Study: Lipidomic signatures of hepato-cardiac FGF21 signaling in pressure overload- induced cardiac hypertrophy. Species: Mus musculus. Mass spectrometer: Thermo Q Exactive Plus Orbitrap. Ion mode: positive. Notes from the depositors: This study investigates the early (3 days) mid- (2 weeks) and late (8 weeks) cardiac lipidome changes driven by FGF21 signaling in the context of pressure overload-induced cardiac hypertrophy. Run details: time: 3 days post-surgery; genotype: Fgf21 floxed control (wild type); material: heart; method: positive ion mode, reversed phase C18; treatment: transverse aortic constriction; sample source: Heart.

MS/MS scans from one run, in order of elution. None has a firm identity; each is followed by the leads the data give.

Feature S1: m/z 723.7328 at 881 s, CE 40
> 57.0707 27
> 60.0815 59 <C3H10N+>
> 74.0971 1000 <C4H12N+>
> 81.0703 32
> 82.0657 76 <C5H8N+>
> 88.1125 66 <C5H14N+>
> 93.0703 25
> 252.2687 26
> 264.2679 468 <C18H34N+>
> 282.2790 53 <C18H36NO+>
> 614.6216 30
> 632.6362 125
> 706.0027 23
Annotation: C46H95N2O3+; most likely C46H91NO3 as [M+NH4]+. No structure assigned. Likely class: Sphingolipids.

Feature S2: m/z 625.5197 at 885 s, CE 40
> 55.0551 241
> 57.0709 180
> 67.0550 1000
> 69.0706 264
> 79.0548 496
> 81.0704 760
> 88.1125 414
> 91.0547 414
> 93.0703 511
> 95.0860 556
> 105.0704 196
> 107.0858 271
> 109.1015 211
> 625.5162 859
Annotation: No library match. Formula: undetermined. Fragments with one fitting formula: 109.1015 C8H13+, 107.0858 C8H11+, 105.0704 C8H9+, 95.0860 C7H11+, 93.0703 C7H9+, 91.0547 C7H7+, 88.1125 C5H14N+, 81.0704 C6H9+, 79.0548 C6H7+, 69.0706 C5H9+, 67.0550 C5H7+, 57.0709 C4H9+, 55.0551 C4H7+. Commonly read as 91.0547 (benzyl or tropylium), though other structures fit.

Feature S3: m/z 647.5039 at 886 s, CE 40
> 55.0551 218 <C4H7+>
> 67.0550 1000 <C5H7+>
> 79.0548 677 <C6H7+>
> 81.0704 814 <C6H9+>
> 91.0547 804 <C7H7+>
> 93.0703 479 <C7H9+>
> 95.0859 573 <C7H11+>
> 105.0701 354 <C8H9+>
> 107.0857 197 <C8H11+>
> 109.1014 197 <C8H13+>
> 117.0700 236 <C9H9+>
> 119.0856 235 <C9H11+>
> 131.0854 242 <C10H11+>
> 647.5043 805 <precursor>
Annotation: C43H67O4+; most likely C43H68O5 as [M+H-H2O]+. No structure assigned.
